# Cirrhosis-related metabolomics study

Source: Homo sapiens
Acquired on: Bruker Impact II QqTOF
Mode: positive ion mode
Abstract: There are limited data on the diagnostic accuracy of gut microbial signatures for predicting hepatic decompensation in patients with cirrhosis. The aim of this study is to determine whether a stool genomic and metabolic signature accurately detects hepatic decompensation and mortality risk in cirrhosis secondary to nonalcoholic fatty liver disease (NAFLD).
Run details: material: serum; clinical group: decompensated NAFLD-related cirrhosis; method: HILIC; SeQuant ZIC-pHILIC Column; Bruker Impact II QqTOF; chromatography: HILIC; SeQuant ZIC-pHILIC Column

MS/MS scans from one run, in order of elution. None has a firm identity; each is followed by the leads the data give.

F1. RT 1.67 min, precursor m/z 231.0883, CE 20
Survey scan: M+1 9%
89.039:100[C7H5+] 116.049:13[C8H6N+] 117.057:17 145.065:27 146.071:13[C8H8N3+ loss of C3H3NO2] 185.082:80[C10H9N4+ loss of CH2O2] 231.088:30[C11H11N4O2+ (precursor)]
Result: Tentatively Hydralazine pyruvate hydrazone, CC(=NNc1nncc2ccccc12)C(=O)O (C11H10N4O2, [M+H]+). Class: Diazines. Estimated probability 0.60.
Possible structures for C11H10N4O2 [M+H]+ (probability): Hydralazine pyruvate hydrazone, CC(=NNc1nncc2ccccc12)C(=O)O, p=0.60 | none of these, p=0.40

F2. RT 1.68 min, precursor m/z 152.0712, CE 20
95.049:38[C6H7O+ loss of C2H3NO] 110.060:42[C6H8NO+ loss of C2H2O] 121.029:100[C7H5O2+ loss of CH5N]
Result: Ion C8H10NO2+, likely [M+H]+ of C8H9NO2; structure open. Estimated probability 0.81.
Possible structures for C8H9NO2 [M+H]+ (probability): Acetaminophen, CC(=O)Nc1ccc(O)cc1, p=0.27 | 4-hydroxy-N-methylbenzamide, CNC(=O)c1ccc(O)cc1, p=0.04 | 1H-azepin-2-yl acetate, CC(=O)OC1=CC=CC=CN1, p=0.04 | none of these, p=0.65

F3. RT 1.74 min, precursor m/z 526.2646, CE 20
287.200:79[C19H27O2+] 463.233:100[C25H35O8+ loss of CH5NO2] 464.236:32
Result: Ion C26H40NO10+, likely [M+NH4]+ of C26H36O10; structure open. Estimated probability 0.90.

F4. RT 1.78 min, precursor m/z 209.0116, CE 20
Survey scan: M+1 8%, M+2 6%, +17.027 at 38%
101.060:15[C5H9O2+] 129.055:100[C6H9O3+ loss of SO3] 209.012:30[C6H9O6S+ (precursor)]
Result: Ion formula probably C6H9O6S+. Estimated probability 0.81.

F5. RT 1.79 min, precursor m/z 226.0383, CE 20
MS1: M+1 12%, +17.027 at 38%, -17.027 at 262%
83.050:4 87.044:2 101.059:10[C5H9O2+] 111.044:4[C6H7O2+] 129.055:100[C6H9O3+ loss of H3NO3S] 130.058:7 209.012:33[C6H9O6S+ loss of NH3]
Result: Ion formula probably C6H12NO6S+. Estimated probability 0.58.

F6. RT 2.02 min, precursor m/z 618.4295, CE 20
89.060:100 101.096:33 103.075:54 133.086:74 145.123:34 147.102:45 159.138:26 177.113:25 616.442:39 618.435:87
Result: By mass alone: 89.060 C4H9O2+. Possible markers: 89.060 (polyethylene glycol unit). No formula scored well. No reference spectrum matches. The spectrum may be mixed.

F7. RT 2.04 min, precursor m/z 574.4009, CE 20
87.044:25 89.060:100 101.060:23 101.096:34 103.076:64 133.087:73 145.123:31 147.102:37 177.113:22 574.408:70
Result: By mass alone: 89.060 C4H9O2+, 87.044 C4H7O2+. Possible markers: 89.060 (polyethylene glycol unit). No formula scored well. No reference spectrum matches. The spectrum may be mixed.

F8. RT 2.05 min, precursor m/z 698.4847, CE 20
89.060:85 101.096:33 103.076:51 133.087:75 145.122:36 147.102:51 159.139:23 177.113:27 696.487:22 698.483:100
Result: Likely multiply charged ion. Another ion of the same compound would help confirm this. Estimated probability 0.90. The spectrum may be mixed.

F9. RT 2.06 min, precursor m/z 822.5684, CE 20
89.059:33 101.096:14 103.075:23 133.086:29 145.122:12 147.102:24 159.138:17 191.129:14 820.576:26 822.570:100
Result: By mass alone: 89.059 C4H9O2+. Possible markers: 89.059 (polyethylene glycol unit). No formula scored well. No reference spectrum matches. The spectrum may be mixed.

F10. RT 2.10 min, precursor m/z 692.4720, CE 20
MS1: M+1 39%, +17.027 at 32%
89.060:84[C4H9O2+] 101.060:19[C5H9O2+] 103.075:64[C5H11O2+] 133.086:74[C6H13O3+] 145.123:25[C8H17O2+] 147.102:56[C7H15O3+] 177.113:31[C8H17O4+] 191.128:27[C9H19O4+] 690.484:100 692.477:93[C32H70NO14+ (precursor)]
Result: Ion C32H70NO14+, likely [M+NH4]+ of C32H66O14; structure open. Class: Organooxygen compounds. Estimated probability 0.76.

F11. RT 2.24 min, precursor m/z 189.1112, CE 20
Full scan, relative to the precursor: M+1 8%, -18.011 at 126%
97.101:99[C7H13+ loss of C2H4O4] 109.102:100[C8H13+ loss of CH4O4] 128.050:88
Result: Ion formula probably C9H17O4+. Another ion of the same compound would help confirm this. Estimated probability 0.85.

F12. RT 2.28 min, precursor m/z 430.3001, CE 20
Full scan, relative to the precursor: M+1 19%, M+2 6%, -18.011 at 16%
89.060:100[C4H9O2+] 103.075:32[C5H11O2+] 133.086:56[C6H13O3+] 147.102:23[C7H15O3+] 177.112:9[C8H17O4+] 229.143:18[C12H21O4+] 257.174:9 413.275:72[C19H41O9+ loss of NH3] 414.278:16 430.301:48[C19H44NO9+ (precursor)]
Result: Ion C19H44NO9+, likely [M+NH4]+ of C19H40O9; structure open. Class: Organooxygen compounds. Estimated probability 0.88.

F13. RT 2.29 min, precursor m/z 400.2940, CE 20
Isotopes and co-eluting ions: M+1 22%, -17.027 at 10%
89.060:100[C4H9O2+] 101.060:19[C5H9O2+] 103.076:65[C5H11O2+] 133.086:31[C6H13O3+] 145.086:11[C7H13O3+] 147.102:43[C7H15O3+] 161.118:13[C8H17O3+] 383.228:16 383.264:99[C18H39O8+ loss of NH3] 384.267:18
Result: Ion C18H42NO8+, likely [M+NH4]+ of C18H38O8; structure open. Estimated probability 0.83.

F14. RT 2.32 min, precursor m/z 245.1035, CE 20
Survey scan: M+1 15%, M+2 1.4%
89.038:39[C7H5+] 97.101:8 116.050:11[C8H6N+] 117.057:7 125.097:10 145.064:14 171.102:6 185.083:100[C10H9N4+ (*C(C)=NNc1nncc2ccccc12)] 186.086:10 245.103:27[C12H13N4O2+ (precursor)]
Result: [M+H]+ of C12H12N4O2, probably methyl (2E)-2-(phthalazin-1-ylhydrazinylidene)propanoate, COC(=O)C(C)=NNc1nncc2ccccc12. Estimated probability 0.75.
Possible structures for C12H12N4O2 [M+H]+ (probability): methyl (2E)-2-(phthalazin-1-ylhydrazinylidene)propanoate, COC(=O)C(C)=NNc1nncc2ccccc12, p=0.75 | none of these, p=0.25

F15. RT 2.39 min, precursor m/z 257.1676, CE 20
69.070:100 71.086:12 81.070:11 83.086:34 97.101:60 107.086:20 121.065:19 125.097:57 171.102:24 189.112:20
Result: By mass alone: 97.101 C7H13+, 83.086 C6H11+, 71.086 C5H11+, 69.070 C5H9+. Formula candidates: C13H25N2OS+, score 0.20. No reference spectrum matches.

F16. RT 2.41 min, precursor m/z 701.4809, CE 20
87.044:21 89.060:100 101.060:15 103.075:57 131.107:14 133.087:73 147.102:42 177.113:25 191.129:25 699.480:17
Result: By mass alone: 89.060 C4H9O2+, 87.044 C4H7O2+. Possible markers: 89.060 (polyethylene glycol unit). Formula candidates: C38H69O11+, score 0.22. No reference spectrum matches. The spectrum may be mixed.

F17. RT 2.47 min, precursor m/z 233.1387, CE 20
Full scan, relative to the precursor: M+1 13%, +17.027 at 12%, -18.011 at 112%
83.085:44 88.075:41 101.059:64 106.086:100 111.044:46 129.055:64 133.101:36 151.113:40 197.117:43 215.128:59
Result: Precursor loses H2O to 215.128, 2 H2O to 197.117. By mass alone: 88.075 C4H10NO+, 83.085 C6H11+. No formula scored well. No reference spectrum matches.

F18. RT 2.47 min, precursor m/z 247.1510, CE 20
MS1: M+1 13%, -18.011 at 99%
83.085:37[C6H11+] 89.038:82[C7H5+] 97.101:50[C7H13+] 125.096:49[C8H13O+] 129.055:26[C6H9O3+] 145.064:26[C10H9O+] 171.102:28[C9H15O3+ loss of C3H8O2] 185.082:100[C9H13O4+ loss of C3H10O] 229.143:42[C12H21O4+ loss of H2O] 245.103:35
Result: Tentatively 9-(3-hydroxypropoxy)-9-oxononanoic acid, O=C(O)CCCCCCCC(=O)OCCCO (C12H22O5, [M+H]+). Estimated probability 0.62.
Possible structures for C12H22O5 [M+H]+ (probability): 9-(3-hydroxypropoxy)-9-oxononanoic acid, O=C(O)CCCCCCCC(=O)OCCCO, p=0.62 | none of these, p=0.38

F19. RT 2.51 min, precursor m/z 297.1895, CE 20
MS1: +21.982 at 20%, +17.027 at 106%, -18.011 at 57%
87.044:39[C4H7O2+] 89.060:100[C4H9O2+] 101.059:27[C5H9O2+] 103.075:76[C5H11O2+] 147.102:34[C7H15O3+] 281.196:42
Result: Tentatively hexaethylene glycol monomethyl ether, COCCOCCOCCOCCOCCOCCO (C13H28O7, [M+H]+). Class: Organooxygen compounds. Estimated probability 0.65.
Possible structures for C13H28O7 [M+H]+ (probability): hexaethylene glycol monomethyl ether, COCCOCCOCCOCCOCCOCCO, p=0.65 | none of these, p=0.35

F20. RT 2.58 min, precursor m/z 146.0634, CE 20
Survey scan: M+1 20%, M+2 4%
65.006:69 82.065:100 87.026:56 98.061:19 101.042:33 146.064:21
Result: Precursor loses CH3NO to 101.042, CH4S to 98.061. No formula scored well. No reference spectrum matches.

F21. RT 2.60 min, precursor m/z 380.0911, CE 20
229.144:10 276.042:100[C14H11ClNO3+] 277.046:18 278.038:26[C17H9ClNO+] 304.072:20 306.070:8 380.089:62[C18H19ClNO6+ (precursor)]
Result: Ion formula probably C18H19ClNO6+. Estimated probability 0.51.
Possible structures for C18H18ClNO6 [M+H]+ (probability): CC1CC2OC2C=CC=CC(=NO)Cc2c(Cl)c(O)cc(O)c2C(=O)O1, p=0.04 | CCOC(=O)c1c(-c2cc(O)ccc2Cl)cc(C)nc1COCC(=O)O (in silico), p=0.03 | CCOC(=O)c1c(-c2cccc(O)c2Cl)cc(C)nc1COCC(=O)O (in silico), p=0.03 | none of these, p=0.90

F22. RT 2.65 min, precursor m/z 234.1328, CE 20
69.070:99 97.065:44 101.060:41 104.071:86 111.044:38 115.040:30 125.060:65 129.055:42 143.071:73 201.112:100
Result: Precursor loses C3H9NO2 to 143.071. Formula candidates: C10H20NO5+, score 0.64. Assuming C10H20NO5+: assigned ions: 143.071 C7H11O3+, 129.055 C6H9O3+, 125.060 C7H9O2+, 115.040 C5H7O3+, 111.044 C6H7O2+, 104.071 C4H10NO2+, 101.060 C5H9O2+, 97.065 C6H9O+, 69.070 C5H9+. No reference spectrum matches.

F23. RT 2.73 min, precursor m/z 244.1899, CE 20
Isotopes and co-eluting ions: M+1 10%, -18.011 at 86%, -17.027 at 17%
69.069:33[C5H9+] 79.054:28[C6H7+] 81.070:35[C6H9+] 83.085:55[C6H11+] 89.039:85[C7H5+] 97.102:41[C7H13+] 125.061:36[C7H9O2+] 185.083:98 226.181:100[C13H24NO2+ loss of H2O] 229.143:29
Result: Ion C13H26NO3+, likely [M+H]+ of C13H25NO3; structure open. Estimated probability 0.86.

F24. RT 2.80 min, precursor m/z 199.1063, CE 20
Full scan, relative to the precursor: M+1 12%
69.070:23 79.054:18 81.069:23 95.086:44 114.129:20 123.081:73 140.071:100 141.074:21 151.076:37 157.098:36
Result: By mass alone: 69.070 C5H9+. Formula candidates: C9H15N2O3+, score 0.36. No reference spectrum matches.

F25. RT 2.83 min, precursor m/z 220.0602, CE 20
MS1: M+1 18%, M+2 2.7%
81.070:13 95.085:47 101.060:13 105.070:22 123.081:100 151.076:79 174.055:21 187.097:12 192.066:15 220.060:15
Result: Precursor loses CO to 192.066, CH2O2 to 174.055. No formula scored well. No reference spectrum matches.

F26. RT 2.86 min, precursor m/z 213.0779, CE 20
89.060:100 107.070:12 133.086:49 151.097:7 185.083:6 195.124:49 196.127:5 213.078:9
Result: By mass alone: 107.070 C4H11O3+, 89.060 C4H9O2+. Possible markers: 89.060 (polyethylene glycol unit). No formula scored well. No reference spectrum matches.

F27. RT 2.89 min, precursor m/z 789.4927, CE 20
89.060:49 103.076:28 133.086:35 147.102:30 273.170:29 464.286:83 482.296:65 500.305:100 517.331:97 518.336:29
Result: By mass alone: 89.060 C4H9O2+. Possible markers: 89.060 (polyethylene glycol unit). No formula scored well. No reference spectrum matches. The spectrum may be mixed.

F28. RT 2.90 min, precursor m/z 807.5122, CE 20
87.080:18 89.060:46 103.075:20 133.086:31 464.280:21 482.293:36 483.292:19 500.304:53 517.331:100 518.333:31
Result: By mass alone: 89.060 C4H9O2+. Possible markers: 89.060 (polyethylene glycol unit). No formula scored well. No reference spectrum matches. The spectrum may be mixed.

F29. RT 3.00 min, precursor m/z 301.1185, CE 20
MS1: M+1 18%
89.060:100 114.067:20 114.092:27[C6H12NO+] 133.086:66 177.113:20 255.112:31[C15H15N2O2+ loss of CH2O2] 283.174:57 284.175:19 301.120:26[C16H17N2O4+ (precursor)]
Result: Composition C16H17N2O4+; not identified further. A better scan would help confirm this. Estimated probability 0.97.

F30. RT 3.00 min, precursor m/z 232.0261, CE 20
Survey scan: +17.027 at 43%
89.038:22[C7H5+] 97.064:20[C6H9O+] 110.061:40[C6H8NO+] 152.070:100[C8H10NO2+ (*Oc1ccc(NC(C)=O)cc1)] 171.067:20
Result: [M+H]+ of C8H9NO5S, probably Paracetamol sulfate, CC(=O)Nc1ccc(OS(=O)(=O)O)cc1. Estimated probability 0.78.
Possible structures for C8H9NO5S [M+H]+ (probability): Paracetamol sulfate, CC(=O)Nc1ccc(OS(=O)(=O)O)cc1, p=0.78 | none of these, p=0.22
